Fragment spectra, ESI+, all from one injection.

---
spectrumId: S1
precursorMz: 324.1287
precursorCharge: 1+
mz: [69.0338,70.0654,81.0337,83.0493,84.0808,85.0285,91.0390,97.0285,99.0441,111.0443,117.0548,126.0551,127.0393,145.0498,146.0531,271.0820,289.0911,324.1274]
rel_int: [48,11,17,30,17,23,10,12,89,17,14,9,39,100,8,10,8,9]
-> Likely formula C12H18O9 ([M+NH4]+, ion C12H22NO9+). Estimated probability 0.80. Observed at 25 s.
Assigned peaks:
69.0338: C4H5O+
81.0337: C5H5O+
83.0493: C5H7O+
85.0285: C4H5O2+
91.0390: C3H7O3+
97.0285: C5H5O2+
99.0441: C5H7O2+
111.0443: C6H7O2+
117.0548: C5H9O3+
127.0393: C6H7O3+
145.0498: C6H9O4+
271.0820: C12H15O7+ loss of 2 H2O + NH3
324.1274: precursor

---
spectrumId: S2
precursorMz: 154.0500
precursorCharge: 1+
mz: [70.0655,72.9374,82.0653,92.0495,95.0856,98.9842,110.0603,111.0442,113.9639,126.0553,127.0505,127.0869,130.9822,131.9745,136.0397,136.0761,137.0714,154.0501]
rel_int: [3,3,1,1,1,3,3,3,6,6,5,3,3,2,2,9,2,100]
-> Likely formula C7H7NO3 ([M+H]+, ion C7H8NO3+). Observed at 26 s.

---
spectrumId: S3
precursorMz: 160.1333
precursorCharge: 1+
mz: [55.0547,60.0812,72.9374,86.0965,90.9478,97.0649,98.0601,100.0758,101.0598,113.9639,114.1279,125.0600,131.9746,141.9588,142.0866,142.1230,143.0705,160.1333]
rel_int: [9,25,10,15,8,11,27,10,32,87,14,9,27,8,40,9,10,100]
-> Ion formula C8H18NO2+; adduct and structure open. Observed at 26 s.

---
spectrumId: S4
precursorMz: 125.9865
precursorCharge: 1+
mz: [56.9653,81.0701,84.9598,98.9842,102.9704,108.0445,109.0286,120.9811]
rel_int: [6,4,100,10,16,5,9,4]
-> Likely calcium adduct ion: CaC3H4NO2+. Estimated probability 0.65. Observed at 27 s.

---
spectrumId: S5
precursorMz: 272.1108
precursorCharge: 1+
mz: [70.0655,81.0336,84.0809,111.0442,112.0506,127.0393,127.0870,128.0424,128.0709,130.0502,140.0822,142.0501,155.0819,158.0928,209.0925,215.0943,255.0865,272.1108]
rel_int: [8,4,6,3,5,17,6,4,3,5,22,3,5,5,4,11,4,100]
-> Tentative composition C10H19NNaO6+. Another ion of the same compound would help confirm this. Estimated probability 0.89. Observed at 27 s.
Assigned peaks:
70.0655: C4H8N+
81.0336: C5H5O+
84.0809: C5H10N+
111.0442: C6H7O2+
127.0393: C6H7O3+
128.0709: C6H10NO2+
130.0502: C5H8NO3+
142.0501: C6H8NO3+
272.1108: precursor

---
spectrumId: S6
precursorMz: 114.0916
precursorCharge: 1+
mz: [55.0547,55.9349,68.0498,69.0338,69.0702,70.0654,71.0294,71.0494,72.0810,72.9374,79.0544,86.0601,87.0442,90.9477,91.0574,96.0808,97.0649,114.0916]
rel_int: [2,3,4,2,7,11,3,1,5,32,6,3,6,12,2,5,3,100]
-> Likely formula C6H11NO ([M+H]+, ion C6H12NO+). Observed at 28 s.

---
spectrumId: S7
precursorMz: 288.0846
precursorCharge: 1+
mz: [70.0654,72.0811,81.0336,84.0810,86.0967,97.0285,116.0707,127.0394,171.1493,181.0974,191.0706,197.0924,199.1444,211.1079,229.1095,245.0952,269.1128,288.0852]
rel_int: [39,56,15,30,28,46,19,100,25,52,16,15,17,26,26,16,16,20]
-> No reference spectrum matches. Formula: undetermined. Fragments with one fitting formula: 127.0394 C6H7O3+, 116.0707 C5H10NO2+, 97.0285 C5H5O2+, 86.0967 C5H12N+, 84.0810 C5H10N+, 81.0336 C5H5O+, 72.0811 C4H10N+, 70.0654 C4H8N+. Often a marker: 86.0967 (leucine or isoleucine immonium), 84.0810 (lysine or pipecolate immonium), 70.0654 (proline immonium); isomers are possible. Observed at 28 s.

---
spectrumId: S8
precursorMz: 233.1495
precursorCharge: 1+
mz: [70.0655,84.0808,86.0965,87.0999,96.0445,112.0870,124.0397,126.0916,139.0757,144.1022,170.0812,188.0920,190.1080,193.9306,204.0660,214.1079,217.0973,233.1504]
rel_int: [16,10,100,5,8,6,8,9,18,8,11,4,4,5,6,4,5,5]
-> Likely formula C10H17NO4 ([M+NH4]+, ion C10H21N2O4+). Estimated probability 0.84. Observed at 28 s.
Assigned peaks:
70.0655: C4H8N+
84.0808: C5H10N+
86.0965: C5H12N+
96.0445: C5H6NO+
124.0397: C6H6NO2+
126.0916: C7H12NO+
139.0757: C8H11O2+ loss of C2H10N2O2
144.1022: C7H14NO2+ loss of C3H7NO2
170.0812: C8H12NO3+ loss of C2H9NO
188.0920: C8H14NO4+ loss of C2H7N
190.1080: C8H16NO4+ loss of C2H5N
233.1504: precursor
